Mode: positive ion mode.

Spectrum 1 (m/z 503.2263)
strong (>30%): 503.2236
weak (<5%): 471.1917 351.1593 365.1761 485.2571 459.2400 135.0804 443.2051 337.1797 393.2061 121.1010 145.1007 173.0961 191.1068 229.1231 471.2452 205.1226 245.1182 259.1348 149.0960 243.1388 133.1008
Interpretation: Tentative composition C27H35O9+. Eluted at 521 s.

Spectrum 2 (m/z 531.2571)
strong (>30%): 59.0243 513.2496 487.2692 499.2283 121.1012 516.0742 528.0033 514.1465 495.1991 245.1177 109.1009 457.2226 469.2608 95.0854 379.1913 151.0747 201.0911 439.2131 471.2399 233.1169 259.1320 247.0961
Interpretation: Fragments with one fitting formula: 121.1012 C9H13+, 109.1009 C8H13+, 95.0854 C7H11+. Eluted at 532 s.

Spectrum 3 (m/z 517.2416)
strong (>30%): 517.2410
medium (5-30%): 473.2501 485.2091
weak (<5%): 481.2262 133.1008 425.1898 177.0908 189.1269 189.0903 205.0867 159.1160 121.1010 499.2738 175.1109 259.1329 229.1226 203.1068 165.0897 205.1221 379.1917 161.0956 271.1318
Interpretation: Neutral losses: CO2 to 473.2501. Fragments with one fitting formula: 159.1160 C12H15+, 133.1008 C10H13+, 121.1010 C9H13+. Eluted at 538 s.

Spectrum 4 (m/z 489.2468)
strong (>30%): 489.2467 [C27H37O8+ precursor]
medium (5-30%): 457.2271 379.1912
weak (<5%): 471.2385 480.0029 453.2251 [C27H33O6+] 149.0951 [C10H13O+] 121.1006 [C9H13+] 429.2308 107.0847 [C8H11+] 109.1005 [C8H13+] 429.1847 133.1008 [C10H13+] 147.1160 [C11H15+] 445.2207 [C25H33O7+] 337.1796 [C22H25O3+] 231.1379 [C15H19O2+] 187.1112 [C13H15O+] 411.2155 [C25H31O5+] 295.1688 [C20H23O2+] 205.1207 [C13H17O2+] 145.1009 [C11H13+]
Interpretation: Tentative composition C27H37O8+. Eluted at 542 s.

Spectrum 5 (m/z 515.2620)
strong (>30%): 515.2614 [C29H39O8+ precursor]
medium (5-30%): 497.2491 483.2482 483.1846
weak (<5%): 135.0797 [C9H11O+] 213.1274 [C15H17O+] 159.1156 [C12H15+] 479.2061 437.2299 [C27H33O5+] 231.1375 [C15H19O2+] 471.2741 177.0896 [C11H13O2+] 187.1110 [C13H15O+] 171.1164 [C13H15+] 241.1209 [C16H17O2+] 179.1053 [C11H15O2+] 191.1059 [C12H15O2+] 163.0746 [C10H11O2+] 95.0852 [C7H11+] 504.0024 225.1261 [C16H17O+] 107.0850 [C8H11+]
Interpretation: Tentative composition C29H39O8+. Eluted at 545 s.
Chance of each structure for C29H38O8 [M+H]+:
Setosusin, CC(=O)OC1CC(=O)OC(C)(C)C2CCC3(C)C(CC=C(C)C34CC3(OC(C)=C(C)C3=O)C(=O)O4)C12C: 0.18
other: 0.82

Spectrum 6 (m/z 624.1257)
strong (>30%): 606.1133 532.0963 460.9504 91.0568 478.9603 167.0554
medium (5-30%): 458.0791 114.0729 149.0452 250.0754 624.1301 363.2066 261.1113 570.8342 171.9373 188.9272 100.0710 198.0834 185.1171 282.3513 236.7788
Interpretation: Neutral losses: H2O to 606.1133. Fragments with one fitting formula: 167.0554 C6H7N4O2+, 149.0452 C6H5N4O+. Eluted at 561 s.

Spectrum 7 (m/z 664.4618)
strong (>30%): 277.2154 [C18H29O2+] 133.0853 [C6H13O3+] 89.0591 [C4H9O2+] 233.1891 [C16H25O+]
medium (5-30%): 165.0907 [C10H13O2+] 177.1119 [C8H17O4+] 147.0803 [C10H11O+] 121.0647 [C8H9O+] 87.0441 [C4H7O2+] 209.1176 163.1117 [C11H15O+] 372.1526 259.2068 161.0953 [C11H13O+] 631.1981 343.1320 235.0948 [C13H15O4+] 131.0700 [C6H11O3+] 221.0617 425.6700 344.1355 623.4020
Interpretation: [M+NH4]+ of C34H62O11; a weak lead is Oxtoxynol-10, CC(C)(C)CC(C)(C)c1ccc(OCCOCCOCCOCCOCCOCCOCCOCCOCCOCCO)cc1 or something close to it. Eluted at 571 s.
Chance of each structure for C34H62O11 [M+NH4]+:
Oxtoxynol-10, CC(C)(C)CC(C)(C)c1ccc(OCCOCCOCCOCCOCCOCCOCCOCCOCCOCCO)cc1: 0.39
CCCCCCCCc1ccc(OCCOCCOCCOCCOCCOCCOCCOCCOCCOCCO)cc1: 0.06
CCCCCC(C)(C)c1ccc(OCCOCCOCCOCCOCCOCCOCCOCCOCCOCCO)cc1: 0.04
other: 0.51

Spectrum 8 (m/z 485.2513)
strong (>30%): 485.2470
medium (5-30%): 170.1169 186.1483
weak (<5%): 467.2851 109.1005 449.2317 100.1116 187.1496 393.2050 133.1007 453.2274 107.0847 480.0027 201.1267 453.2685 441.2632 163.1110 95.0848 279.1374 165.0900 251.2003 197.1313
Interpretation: Fragments with one fitting formula: 170.1169 C9H16NO2+, 163.1110 C11H15O+, 133.1007 C10H13+, 109.1005 C8H13+, 107.0847 C8H11+, 100.1116 C6H14N+, 95.0848 C7H11+. Eluted at 585 s.

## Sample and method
Source given for the study: environmental samples
Mass spectrometer: Q Exactive
Study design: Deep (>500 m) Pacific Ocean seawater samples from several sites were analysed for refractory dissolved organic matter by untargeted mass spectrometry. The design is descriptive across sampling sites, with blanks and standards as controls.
Sample: setting: Eastern Tropical North Pacific, deep water (>500 m); material: deep seawater dissolved organic matter
Title: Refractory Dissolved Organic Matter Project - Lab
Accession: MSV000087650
